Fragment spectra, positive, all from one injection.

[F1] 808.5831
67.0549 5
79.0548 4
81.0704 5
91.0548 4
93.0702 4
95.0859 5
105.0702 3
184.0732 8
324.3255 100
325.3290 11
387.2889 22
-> Tentative composition C46H83NO8P+. RT 17.0 min.

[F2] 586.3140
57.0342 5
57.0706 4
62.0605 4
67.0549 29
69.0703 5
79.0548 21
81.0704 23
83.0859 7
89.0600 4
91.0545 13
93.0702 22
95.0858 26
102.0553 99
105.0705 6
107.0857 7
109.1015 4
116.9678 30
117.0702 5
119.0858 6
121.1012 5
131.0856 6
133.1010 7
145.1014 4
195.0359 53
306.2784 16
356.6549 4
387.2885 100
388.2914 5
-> Low-mass fragments fit 133.1010 C10H13+, 131.0856 C10H11+, 121.1012 C9H13+, 119.0858 C9H11+, 107.0857 C8H11+, 105.0705 C8H9+, 102.0553 C4H8NO2+, 95.0858 C7H11+, 93.0702 C7H9+, 91.0545 C7H7+, 83.0859 C6H11+, 81.0704 C6H9+, 79.0548 C6H7+, 67.0549 C5H7+, 57.0342 C3H5O+. RT 14.6 min.

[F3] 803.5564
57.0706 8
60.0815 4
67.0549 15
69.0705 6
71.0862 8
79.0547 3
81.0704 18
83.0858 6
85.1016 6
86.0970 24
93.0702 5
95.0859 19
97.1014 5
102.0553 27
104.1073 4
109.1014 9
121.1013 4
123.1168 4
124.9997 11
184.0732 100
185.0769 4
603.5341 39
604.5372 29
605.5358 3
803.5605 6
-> Low-mass fragments fit 109.1014 C8H13+, 102.0553 C4H8NO2+, 97.1014 C7H13+, 95.0859 C7H11+, 86.0970 C5H12N+, 85.1016 C6H13+, 83.0858 C6H11+, 81.0704 C6H9+, 71.0862 C5H11+, 69.0705 C5H9+, 67.0549 C5H7+, 57.0706 C4H9+. RT 14.3 min.

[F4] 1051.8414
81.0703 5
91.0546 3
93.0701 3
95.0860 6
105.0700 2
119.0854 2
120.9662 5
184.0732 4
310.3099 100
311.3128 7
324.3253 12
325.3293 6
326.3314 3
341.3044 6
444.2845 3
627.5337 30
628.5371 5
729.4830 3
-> Tentative composition C61H116N2O9P+. This ion alone may not settle the call. RT 17.0 min.

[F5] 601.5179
55.0551 12 C4H7+
57.0706 10 C4H9+
67.0549 40 C5H7+
69.0705 33 C5H9+
71.0862 7 C5H11+
79.0547 12 C6H7+
81.0704 49 C6H9+
82.0651 2
83.0861 19 C6H11+
85.1017 3 C6H13+
91.0547 7 C7H7+
92.0188 6
92.0247 4
93.0704 18 C7H9+
95.0858 39 C7H11+
97.1015 13 C7H13+
105.0704 3 C8H9+
107.0858 10 C8H11+
109.1014 19 C8H13+
119.0857 2 C9H11+
121.1009 11 C9H13+
123.1169 4 C9H15+
133.1008 3 C10H13+
135.1167 9 C10H15+
149.1325 7 C11H17+
264.2674 27
265.2729 4
601.5181 100 C39H69O4+ (precursor)
-> Likely formula C39H70O5 ([M+H-H2O]+, ion C39H69O4+). RT 16.9 min.

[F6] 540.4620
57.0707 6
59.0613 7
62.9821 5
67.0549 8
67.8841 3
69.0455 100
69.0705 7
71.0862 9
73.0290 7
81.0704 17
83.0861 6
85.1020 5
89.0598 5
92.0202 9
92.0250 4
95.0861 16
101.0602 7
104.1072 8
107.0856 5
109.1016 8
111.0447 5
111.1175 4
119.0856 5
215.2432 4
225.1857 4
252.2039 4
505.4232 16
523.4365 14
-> Tentative composition C32H62NO5+. Much of the strong signal is not assigned to this ion. RT 7.5 min.

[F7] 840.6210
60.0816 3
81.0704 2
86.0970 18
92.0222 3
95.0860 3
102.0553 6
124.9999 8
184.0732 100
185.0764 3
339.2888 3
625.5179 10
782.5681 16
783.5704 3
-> Low-mass fragments fit 102.0553 C4H8NO2+, 86.0970 C5H12N+. RT 12.2 min.

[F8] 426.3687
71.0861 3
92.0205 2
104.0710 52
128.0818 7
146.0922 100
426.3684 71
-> Low-mass fragments fit 128.0818 C5H10N3O+, 104.0710 C4H10NO2+. RT 7.6 min.

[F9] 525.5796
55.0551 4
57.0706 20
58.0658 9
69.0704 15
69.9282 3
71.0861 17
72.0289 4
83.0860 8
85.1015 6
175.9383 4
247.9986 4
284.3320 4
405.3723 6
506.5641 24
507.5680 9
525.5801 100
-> Likely formula C35H73NO ([M+H]+, ion C35H74NO+). What was isolated is the M+1 isotope of that ion. RT 12.2 min.

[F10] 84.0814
50.9241 5
53.0031 53
55.0551 100 C4H7+
56.0583 7
78.9830 7
84.0814 58 C5H10N+ (precursor)
-> Tentative composition C5H10N+. RT 6.9 min.

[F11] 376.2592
57.0706 13 C4H9+
65.9875 3
70.0660 4 C4H8N+
92.0200 5
92.0246 3 C4H2N3+
116.0711 7 C5H10NO2+
131.0426 4
209.1280 14
266.8398 3
292.2025 7 C16H26N3O2+
302.1870 8 C17H24N3O2+
357.8841 4
364.6512 4
376.2586 100 C21H34N3O3+ (precursor)
-> Tentative composition C21H34N3O3+. RT 9.7 min.

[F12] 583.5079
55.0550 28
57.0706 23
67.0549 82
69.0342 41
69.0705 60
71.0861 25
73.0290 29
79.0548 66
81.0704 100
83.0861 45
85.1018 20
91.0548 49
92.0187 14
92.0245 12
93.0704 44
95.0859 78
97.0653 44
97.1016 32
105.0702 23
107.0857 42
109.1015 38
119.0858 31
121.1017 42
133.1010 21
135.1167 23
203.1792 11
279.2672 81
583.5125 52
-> Low-mass fragments fit 135.1167 C10H15+, 133.1010 C10H13+, 121.1017 C9H13+, 119.0858 C9H11+, 109.1015 C8H13+, 107.0857 C8H11+, 105.0702 C8H9+, 97.1016 C7H13+, 97.0653 C6H9O+, 95.0859 C7H11+, 93.0704 C7H9+, 92.0245 C4H2N3+, 91.0548 C7H7+, 85.1018 C6H13+, 83.0861 C6H11+, 81.0704 C6H9+, 79.0548 C6H7+, 73.0290 C3H5O2+, 71.0861 C5H11+, 69.0705 C5H9+, 69.0342 C4H5O+, 67.0549 C5H7+, 57.0706 C4H9+. Commonly read as 91.0548 (benzyl or tropylium), though other structures fit. RT 16.5 min.

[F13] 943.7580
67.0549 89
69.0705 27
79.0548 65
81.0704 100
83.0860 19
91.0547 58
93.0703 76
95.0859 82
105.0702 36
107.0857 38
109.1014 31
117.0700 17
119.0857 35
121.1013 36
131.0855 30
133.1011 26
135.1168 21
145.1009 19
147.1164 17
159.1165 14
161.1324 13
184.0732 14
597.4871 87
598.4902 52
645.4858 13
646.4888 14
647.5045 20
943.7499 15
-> Tentative composition C61H100NO6+. RT 17.4 min.

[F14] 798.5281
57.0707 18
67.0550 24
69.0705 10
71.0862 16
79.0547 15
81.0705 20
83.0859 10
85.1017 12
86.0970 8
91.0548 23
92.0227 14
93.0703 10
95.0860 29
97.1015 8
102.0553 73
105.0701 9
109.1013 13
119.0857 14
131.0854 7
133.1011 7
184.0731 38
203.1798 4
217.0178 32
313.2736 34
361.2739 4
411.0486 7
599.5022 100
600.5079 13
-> Low-mass fragments fit 133.1011 C10H13+, 131.0854 C10H11+, 119.0857 C9H11+, 109.1013 C8H13+, 105.0701 C8H9+, 102.0553 C4H8NO2+, 97.1015 C7H13+, 95.0860 C7H11+, 93.0703 C7H9+, 91.0548 C7H7+, 86.0970 C5H12N+, 85.1017 C6H13+, 83.0859 C6H11+, 81.0705 C6H9+, 79.0547 C6H7+, 71.0862 C5H11+, 69.0705 C5H9+, 67.0550 C5H7+. Commonly read as 91.0548 (benzyl or tropylium), though other structures fit. RT 12.0 min.

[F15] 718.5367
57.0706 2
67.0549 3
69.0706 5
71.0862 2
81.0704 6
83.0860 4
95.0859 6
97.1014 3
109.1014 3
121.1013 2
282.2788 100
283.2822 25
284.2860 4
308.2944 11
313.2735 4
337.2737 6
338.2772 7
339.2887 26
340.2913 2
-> Tentative composition C39H77NO8P+. RT 16.9 min.

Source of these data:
Organism or sample type: Homo sapiens
Acquired on: Q-Exactive MS
Study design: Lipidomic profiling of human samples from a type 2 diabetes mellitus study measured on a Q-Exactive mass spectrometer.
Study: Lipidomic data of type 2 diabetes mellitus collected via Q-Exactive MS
